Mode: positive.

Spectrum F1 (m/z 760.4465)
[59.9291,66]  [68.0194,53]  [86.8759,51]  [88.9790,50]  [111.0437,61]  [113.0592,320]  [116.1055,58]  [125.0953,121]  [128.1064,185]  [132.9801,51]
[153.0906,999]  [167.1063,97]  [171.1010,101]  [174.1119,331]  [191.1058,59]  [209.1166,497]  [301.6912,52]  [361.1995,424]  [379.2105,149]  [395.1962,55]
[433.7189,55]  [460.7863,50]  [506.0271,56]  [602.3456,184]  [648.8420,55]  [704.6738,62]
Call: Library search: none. No formula scored well. Fragments with one fitting formula: 174.1119 C8H16NO3+, 171.1010 C9H15O3+, 167.1063 C10H15O2+, 153.0906 C9H13O2+, 128.1064 C7H14NO+, 125.0953 C8H13O+, 113.0592 C6H9O2+, 111.0437 C6H7O2+. Elutes at 7.1 min.

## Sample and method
Acquired on: LTQ Orbitrap Elite
Study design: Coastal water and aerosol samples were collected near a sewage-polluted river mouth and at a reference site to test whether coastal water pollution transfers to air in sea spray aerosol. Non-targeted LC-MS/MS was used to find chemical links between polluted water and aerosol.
Run details: run type: standard; material: sea spray aerosol on filter
Study: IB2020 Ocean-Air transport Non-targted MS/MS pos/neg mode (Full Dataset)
